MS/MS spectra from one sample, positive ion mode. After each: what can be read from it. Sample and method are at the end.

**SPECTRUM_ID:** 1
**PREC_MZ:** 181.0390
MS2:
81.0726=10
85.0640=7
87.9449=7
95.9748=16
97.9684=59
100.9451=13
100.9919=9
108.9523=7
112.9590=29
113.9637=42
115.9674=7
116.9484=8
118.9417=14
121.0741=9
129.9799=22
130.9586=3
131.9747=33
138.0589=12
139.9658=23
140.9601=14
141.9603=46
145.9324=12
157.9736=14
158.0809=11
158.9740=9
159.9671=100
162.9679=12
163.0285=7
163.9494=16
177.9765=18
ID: Reads as inorganic or metal-containing ion. Estimated probability 0.65. Retention time: 0.7 min.

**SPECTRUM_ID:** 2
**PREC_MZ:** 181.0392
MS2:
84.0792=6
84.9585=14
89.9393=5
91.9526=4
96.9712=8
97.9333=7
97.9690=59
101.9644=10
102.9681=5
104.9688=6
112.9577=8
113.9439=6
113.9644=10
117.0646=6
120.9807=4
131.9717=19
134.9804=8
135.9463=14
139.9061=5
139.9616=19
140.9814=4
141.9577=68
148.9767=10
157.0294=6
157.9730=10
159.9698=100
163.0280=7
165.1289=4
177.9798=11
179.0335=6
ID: Reads as inorganic or metal-containing ion. Estimated probability 0.80. Retention time: 0.7 min.

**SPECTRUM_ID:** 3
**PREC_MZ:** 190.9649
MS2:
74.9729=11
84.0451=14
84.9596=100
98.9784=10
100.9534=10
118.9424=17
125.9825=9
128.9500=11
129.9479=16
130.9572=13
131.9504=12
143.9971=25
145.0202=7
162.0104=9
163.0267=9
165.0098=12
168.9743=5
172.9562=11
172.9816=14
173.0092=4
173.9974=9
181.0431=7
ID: Reads as inorganic or metal-containing ion. Estimated probability 0.65. Retention time: 0.7 min.

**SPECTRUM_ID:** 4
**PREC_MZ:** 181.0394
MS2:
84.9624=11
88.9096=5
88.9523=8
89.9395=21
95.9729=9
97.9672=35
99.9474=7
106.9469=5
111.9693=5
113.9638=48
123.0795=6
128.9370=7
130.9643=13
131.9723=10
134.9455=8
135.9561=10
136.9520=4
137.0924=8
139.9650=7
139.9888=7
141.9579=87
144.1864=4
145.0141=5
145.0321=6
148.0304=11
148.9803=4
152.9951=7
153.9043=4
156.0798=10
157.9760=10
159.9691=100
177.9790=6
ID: Reads as inorganic or metal-containing ion. Estimated probability 0.80. Retention time: 0.7 min.

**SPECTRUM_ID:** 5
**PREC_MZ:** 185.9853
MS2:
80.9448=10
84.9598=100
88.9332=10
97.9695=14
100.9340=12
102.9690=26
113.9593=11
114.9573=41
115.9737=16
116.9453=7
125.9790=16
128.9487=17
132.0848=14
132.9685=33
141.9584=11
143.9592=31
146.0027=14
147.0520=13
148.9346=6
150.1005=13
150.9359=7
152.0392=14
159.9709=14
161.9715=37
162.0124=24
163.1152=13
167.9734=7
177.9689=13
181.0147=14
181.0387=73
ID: Reads as inorganic or metal-containing ion. Estimated probability 0.65. Retention time: 0.7 min.

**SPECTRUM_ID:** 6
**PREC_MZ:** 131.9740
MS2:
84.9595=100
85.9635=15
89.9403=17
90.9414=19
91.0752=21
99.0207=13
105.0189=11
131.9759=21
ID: Reads as inorganic or metal-containing ion. Estimated probability 0.65. Retention time: 0.8 min.

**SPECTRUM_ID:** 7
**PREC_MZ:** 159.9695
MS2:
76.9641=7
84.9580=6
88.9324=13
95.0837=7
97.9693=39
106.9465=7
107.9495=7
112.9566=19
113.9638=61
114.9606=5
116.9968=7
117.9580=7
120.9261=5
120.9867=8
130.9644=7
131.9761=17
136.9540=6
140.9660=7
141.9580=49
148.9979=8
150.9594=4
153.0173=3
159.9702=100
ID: Reads as inorganic or metal-containing ion. Estimated probability 0.80. Retention time: 0.8 min.

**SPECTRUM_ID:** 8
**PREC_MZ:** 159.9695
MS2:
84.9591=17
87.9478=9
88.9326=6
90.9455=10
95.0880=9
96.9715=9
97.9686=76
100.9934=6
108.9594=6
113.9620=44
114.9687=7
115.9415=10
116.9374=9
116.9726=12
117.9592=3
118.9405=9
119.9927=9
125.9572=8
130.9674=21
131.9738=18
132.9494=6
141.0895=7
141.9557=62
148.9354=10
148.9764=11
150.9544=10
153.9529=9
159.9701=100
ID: Reads as inorganic or metal-containing ion. Estimated probability 0.80. Retention time: 0.8 min.

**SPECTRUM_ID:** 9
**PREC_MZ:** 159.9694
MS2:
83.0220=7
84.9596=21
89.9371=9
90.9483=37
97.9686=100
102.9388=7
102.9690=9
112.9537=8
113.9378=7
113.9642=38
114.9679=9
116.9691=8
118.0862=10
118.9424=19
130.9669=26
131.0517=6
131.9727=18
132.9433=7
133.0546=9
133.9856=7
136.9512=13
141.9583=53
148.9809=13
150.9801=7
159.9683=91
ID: Reads as inorganic or metal-containing ion. Estimated probability 0.80. Retention time: 0.9 min.

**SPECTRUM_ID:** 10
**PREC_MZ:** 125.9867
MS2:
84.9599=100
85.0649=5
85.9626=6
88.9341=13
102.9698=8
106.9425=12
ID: Reads as inorganic or metal-containing ion. Estimated probability 0.80. Retention time: 0.9 min.

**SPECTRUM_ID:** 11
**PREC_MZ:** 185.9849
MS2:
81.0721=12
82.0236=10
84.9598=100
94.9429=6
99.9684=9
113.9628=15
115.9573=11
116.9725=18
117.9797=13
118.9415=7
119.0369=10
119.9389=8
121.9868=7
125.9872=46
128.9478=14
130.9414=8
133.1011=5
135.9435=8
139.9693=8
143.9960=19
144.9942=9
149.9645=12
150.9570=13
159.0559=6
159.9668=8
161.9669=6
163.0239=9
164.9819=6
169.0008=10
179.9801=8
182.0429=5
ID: Reads as inorganic or metal-containing ion. Estimated probability 0.65. Retention time: 0.9 min.

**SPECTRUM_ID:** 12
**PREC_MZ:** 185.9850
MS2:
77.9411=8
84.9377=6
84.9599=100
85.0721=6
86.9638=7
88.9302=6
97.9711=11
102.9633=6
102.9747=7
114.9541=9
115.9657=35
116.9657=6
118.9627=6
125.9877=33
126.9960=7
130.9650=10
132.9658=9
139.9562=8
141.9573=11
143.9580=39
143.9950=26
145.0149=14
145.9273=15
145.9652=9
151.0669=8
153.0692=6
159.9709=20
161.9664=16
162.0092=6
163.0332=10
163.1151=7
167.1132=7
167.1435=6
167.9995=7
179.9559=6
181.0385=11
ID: Reads as inorganic or metal-containing ion. Estimated probability 0.65. Retention time: 1.0 min.

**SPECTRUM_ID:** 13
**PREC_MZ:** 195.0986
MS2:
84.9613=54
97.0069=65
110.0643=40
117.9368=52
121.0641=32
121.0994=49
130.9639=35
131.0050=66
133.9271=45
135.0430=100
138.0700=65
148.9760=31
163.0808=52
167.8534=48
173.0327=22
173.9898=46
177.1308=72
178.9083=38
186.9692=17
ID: Best ion formula, uncertain: C9H16NaO3+. This ion alone may not settle the call. Retention time: 1.0 min.

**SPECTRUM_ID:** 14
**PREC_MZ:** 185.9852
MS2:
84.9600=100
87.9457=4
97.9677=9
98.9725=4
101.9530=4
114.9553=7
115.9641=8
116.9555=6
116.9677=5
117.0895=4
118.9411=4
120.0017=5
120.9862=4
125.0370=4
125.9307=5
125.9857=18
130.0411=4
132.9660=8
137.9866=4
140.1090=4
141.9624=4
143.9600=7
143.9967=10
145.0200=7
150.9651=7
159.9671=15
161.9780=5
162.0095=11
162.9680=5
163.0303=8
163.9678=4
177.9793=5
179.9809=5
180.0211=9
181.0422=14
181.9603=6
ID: Reads as inorganic or metal-containing ion. Estimated probability 0.65. Retention time: 1.1 min.

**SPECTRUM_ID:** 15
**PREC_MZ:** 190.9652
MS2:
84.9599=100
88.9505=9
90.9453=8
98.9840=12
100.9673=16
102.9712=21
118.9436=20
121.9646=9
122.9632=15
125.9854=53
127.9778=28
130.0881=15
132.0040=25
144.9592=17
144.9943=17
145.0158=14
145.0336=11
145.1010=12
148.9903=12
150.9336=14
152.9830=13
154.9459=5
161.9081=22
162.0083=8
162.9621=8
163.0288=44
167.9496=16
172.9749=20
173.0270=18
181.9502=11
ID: Reads as inorganic or metal-containing ion. Estimated probability 0.65. Retention time: 1.1 min.

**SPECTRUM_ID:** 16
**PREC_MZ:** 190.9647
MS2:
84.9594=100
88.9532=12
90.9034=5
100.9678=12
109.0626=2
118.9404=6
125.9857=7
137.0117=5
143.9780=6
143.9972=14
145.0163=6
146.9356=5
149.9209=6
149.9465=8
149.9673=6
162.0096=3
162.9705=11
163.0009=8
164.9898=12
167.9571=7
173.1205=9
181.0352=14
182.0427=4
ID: Reads as inorganic or metal-containing ion. Estimated probability 0.65. Retention time: 1.1 min.

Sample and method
Acquired on: maXis 4G
Run type: blank
Title: Nobel twin study blood plasma
MassIVE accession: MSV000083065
